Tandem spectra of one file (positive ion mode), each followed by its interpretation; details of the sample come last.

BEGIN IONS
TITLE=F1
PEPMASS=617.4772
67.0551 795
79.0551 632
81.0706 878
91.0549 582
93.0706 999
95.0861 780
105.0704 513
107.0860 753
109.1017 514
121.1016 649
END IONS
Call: Low-mass fragments fit 121.1016 C9H13+, 109.1017 C8H13+, 107.0860 C8H11+, 105.0704 C8H9+, 95.0861 C7H11+, 93.0706 C7H9+, 91.0549 C7H7+, 81.0706 C6H9+. No formula scored well. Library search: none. Collision energy 27.5.

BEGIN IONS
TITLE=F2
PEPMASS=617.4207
91.0549 352 C7H7+
93.0705 471 C7H9+
105.0704 513 C8H9+
107.0861 381 C8H11+
119.0859 415 C9H11+
121.1015 482 C9H13+
151.0755 354 C9H11O2+
167.1069 518 C10H15O2+
221.1536 664 C14H21O2+
617.4211 999 precursor
END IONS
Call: Ion C40H57O5+, likely [M+H]+ of C40H56O5; structure open. Collision energy 27.5.

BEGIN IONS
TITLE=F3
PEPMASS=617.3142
70.0659 729 C4H8N+
72.0816 405 C4H10N+
87.0561 100 C3H7N2O+
102.0554 172 C4H8NO2+
114.0917 124 C6H12NO+
159.1129 999 C7H15N2O2+
187.1078 456 C8H15N2O3+
203.1028 617 C8H15N2O4+
316.1503 485
415.2188 246
END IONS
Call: Best ion formula, uncertain: C26H45N6O11+. Collision energy 27.5.
Possible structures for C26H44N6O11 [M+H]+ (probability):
- CC(C)CC(N)C(=O)NC(CC(=O)O)C(=O)NC(CO)C(=O)NC(C(=O)NC(CO)C(=O)N1CCCC1C(=O)O)C(C)C (in silico): 11%
- not listed: 89%

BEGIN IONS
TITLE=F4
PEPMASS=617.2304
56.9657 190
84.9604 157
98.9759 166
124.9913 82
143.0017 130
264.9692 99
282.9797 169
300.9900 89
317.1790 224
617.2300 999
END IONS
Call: No formula scored well. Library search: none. Collision energy 27.5.

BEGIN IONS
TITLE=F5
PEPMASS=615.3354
67.0550 23 C5H7+
81.0706 24 C6H9+
245.0638 53 C8H14NaO7+
289.0531 150 C9H14NaO9+
313.0708 49
349.2717 113 C20H38NaO3+
367.2822 86 C20H40NaO4+
529.3331 23
571.3466 113 C28H52NaO10+
615.3365 999 precursor
END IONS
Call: Best ion formula, uncertain: C29H52NaO12+. The call may need more than this one scan. Collision energy 27.5.

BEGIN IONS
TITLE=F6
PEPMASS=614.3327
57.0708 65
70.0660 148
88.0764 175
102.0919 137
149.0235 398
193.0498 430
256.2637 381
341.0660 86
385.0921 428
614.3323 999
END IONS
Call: Formula candidates: C34H48NO9+ (score 0.73, explains 75%). If C34H48NO9+: fragments: 385.0921 C20H17O8+, 341.0660 C18H13O7+, 256.2637 C16H34NO+, 193.0498 C10H9O4+, 149.0235 C8H5O3+, 57.0708 C4H9+. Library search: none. Collision energy 27.5.

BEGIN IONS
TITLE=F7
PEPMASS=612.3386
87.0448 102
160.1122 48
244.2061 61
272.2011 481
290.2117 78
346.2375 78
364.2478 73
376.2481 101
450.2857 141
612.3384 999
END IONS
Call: Mass differences fit C6H10O5 to 450.2857. Low-mass fragments fit 160.1122 C11H14N+, 87.0448 C4H7O2+. No formula scored well. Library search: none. Collision energy 27.5.

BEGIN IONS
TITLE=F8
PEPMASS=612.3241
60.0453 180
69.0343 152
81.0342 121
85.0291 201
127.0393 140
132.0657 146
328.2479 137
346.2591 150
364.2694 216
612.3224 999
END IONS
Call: Low-mass fragments fit 132.0657 C5H10NO3+, 127.0393 C6H7O3+, 85.0291 C4H5O2+, 81.0342 C5H5O+. No formula scored well. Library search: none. Collision energy 27.5.

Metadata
Source given for the study: Broussonetia papyrifera
Instrument: Q Exactive
Project: Reference metabolome of Broussonetia papyrifera, several tissues, redundant spectra removed
